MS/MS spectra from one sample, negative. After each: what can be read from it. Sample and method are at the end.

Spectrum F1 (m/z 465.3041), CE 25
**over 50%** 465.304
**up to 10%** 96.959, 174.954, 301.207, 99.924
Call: Ion formula probably C27H45O4S-. Retention time: 221 s.

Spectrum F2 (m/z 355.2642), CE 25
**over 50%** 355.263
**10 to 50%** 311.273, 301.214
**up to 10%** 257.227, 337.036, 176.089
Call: Tentatively the lipid FA 24:6 (C24H36O2, [M-H]-). (p = 0.53). Retention time: 221 s.
Peak assignments: 355.263: C24H35O2- (precursor); 311.273: C23H35- (CO2 lost); 257.227: C19H29- (C5H6O2 lost)

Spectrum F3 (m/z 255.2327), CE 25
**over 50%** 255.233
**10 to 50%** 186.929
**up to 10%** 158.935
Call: Likely inorganic or metal-containing ion. A better scan would help confirm this. (p = 0.78). Retention time: 222 s.

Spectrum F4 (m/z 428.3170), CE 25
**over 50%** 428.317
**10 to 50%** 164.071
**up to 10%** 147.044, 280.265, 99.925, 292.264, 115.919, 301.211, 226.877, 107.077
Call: Tentatively the lipid FA 18:1 amide of phenylalanine (C27H43NO3, [M-H]-). (p = 0.65). Retention time: 222 s.
Peak assignments: 428.317: C27H42NO3- (precursor); 292.264: C19H34NO-; 280.265: C18H34NO-; 164.071: C9H10NO2-; 147.044: C9H7O2-

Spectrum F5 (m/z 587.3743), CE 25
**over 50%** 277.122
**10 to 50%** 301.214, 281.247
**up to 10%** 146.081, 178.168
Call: Ion formula probably C30H55N2O7S-. A better scan would help confirm this. (p = 0.76). Retention time: 223 s.
Peak assignments: 301.214: C15H29N2O4-

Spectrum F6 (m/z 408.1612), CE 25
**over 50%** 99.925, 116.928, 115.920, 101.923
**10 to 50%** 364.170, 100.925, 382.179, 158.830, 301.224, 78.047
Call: Likely iron adduct ion: FeC17H35NO4Cl-. (p = 0.56). Retention time: 223 s.

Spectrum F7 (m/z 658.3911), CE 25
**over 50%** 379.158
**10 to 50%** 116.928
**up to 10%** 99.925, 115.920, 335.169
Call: Candidate ion formulas, none certain: C44H52NO4-, score 0.74. The first would be C44H53NO4 as [M-H]-. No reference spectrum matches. Retention time: 224 s.

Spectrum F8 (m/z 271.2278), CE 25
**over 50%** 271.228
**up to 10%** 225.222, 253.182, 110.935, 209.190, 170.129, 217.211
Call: Ion formula probably C16H31O3-. Retention time: 224 s.

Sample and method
Species: Mus musculus
MS platform: Thermo Q Exactive Plus Orbitrap
Study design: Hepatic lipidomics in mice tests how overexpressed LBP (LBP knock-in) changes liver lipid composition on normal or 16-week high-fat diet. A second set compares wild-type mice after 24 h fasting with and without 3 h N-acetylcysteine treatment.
Sample: material: liver; method: negative mode, reversed phase C18; genotype: wild type; treatment: 24 h fasting, no NAC; chromatography: Reversed phase; ACQUITY UPLC CSH C18 (100 x 2.1mm,1.7um)
Title: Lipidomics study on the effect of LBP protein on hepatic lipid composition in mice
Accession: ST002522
